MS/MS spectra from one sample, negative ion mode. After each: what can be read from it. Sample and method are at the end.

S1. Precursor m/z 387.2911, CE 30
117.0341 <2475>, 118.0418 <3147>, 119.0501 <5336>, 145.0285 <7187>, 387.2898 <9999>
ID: [M-H]- of C25H40O3; probably Hexadecyl 3-(4-hydroxyphenyl)prop-2-enoate, CCCCCCCCCCCCCCCCOC(=O)C=Cc1ccc(O)cc1 or a near isomer. Likely class: Cinnamic acids and derivatives. Eluted at 9.2 min.
Fragment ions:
  387.2898 C25H39O3- precursor
  145.0285 C9H5O2-
  119.0501 C8H7O-
  118.0418 C8H6O-•
  117.0341 C8H5O-
Possible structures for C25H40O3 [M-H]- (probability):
  Hexadecyl 3-(4-hydroxyphenyl)prop-2-enoate, CCCCCCCCCCCCCCCCOC(=O)C=Cc1ccc(O)cc1, p=0.73
  octyl 3-(4-octoxyphenyl)prop-2-enoate, CCCCCCCCOC(=O)C=Cc1ccc(OCCCCCCCC)cc1, p=0.03
  none of these, p=0.24

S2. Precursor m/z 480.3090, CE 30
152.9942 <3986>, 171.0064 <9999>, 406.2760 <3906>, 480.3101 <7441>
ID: The ion is C23H47NO7P-. Likely class: Glycerophospholipids. This scan alone may not settle the call. Eluted at 9.0 min.
Fragment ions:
  480.3101 C23H47NO7P- precursor
  171.0064 C3H8O6P-

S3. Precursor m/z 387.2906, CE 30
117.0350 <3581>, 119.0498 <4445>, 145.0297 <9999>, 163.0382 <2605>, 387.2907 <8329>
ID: [M-H]- of C25H40O3; probably Hexadecyl 3-(4-hydroxyphenyl)prop-2-enoate, CCCCCCCCCCCCCCCCOC(=O)C=Cc1ccc(O)cc1 or a near isomer. Likely class: Cinnamic acids and derivatives. Eluted at 9.5 min.
Fragment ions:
  387.2907 C25H39O3- precursor
  145.0297 C9H5O2-
  119.0498 C8H7O-
  117.0350 C8H5O-
Possible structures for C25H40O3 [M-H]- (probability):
  Hexadecyl 3-(4-hydroxyphenyl)prop-2-enoate, CCCCCCCCCCCCCCCCOC(=O)C=Cc1ccc(O)cc1, p=0.72
  octyl 3-(4-octoxyphenyl)prop-2-enoate, CCCCCCCCOC(=O)C=Cc1ccc(OCCCCCCCC)cc1, p=0.03
  none of these, p=0.25

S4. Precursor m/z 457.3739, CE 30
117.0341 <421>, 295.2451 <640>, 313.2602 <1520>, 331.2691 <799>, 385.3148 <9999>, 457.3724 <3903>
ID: Formula candidates: C27H53O3S- (68% of fragment height). Eluted at 9.5 min.

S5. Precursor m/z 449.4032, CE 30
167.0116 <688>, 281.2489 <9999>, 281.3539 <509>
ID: Formula candidates: C29H53O3- (57% of fragment height). The spectrum may be mixed. Eluted at 9.0 min.

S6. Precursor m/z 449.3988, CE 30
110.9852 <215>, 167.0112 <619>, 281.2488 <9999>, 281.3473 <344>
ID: Formula candidates: C29H53O3- (59% of fragment height). The spectrum may be mixed. Eluted at 9.0 min.

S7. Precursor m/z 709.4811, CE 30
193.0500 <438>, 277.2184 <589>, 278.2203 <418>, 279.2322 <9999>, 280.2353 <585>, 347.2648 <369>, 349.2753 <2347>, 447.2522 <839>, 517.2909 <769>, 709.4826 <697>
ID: Ion C40H70O8P-, likely [M-H]- of C40H71O8P; structure open. Likely class: Glycerophospholipids. Eluted at 9.3 min.
Fragment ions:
  709.4826 C40H70O8P- precursor
  517.2909 C26H46O8P-
  447.2522 C22H40O7P-
  349.2753 C22H37O3-
  279.2322 C18H31O2-
  277.2184 C18H29O2-
  193.0500 C10H9O4-

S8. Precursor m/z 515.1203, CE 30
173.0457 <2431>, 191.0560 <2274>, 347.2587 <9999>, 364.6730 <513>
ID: The ion is C25H23O12-. Much of the strong signal is not assigned to this ion. Eluted at 9.4 min.

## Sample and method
Organism or sample type: Ipomoea batatas
MS platform: Shimadzu LCMS-9030
This injection: extract: 80% methanol; material: leaves; strain: Bellevue; method: reversed-phase C18, negative mode, Shimadzu LCMS-9030 qTOF; number: 2
Study: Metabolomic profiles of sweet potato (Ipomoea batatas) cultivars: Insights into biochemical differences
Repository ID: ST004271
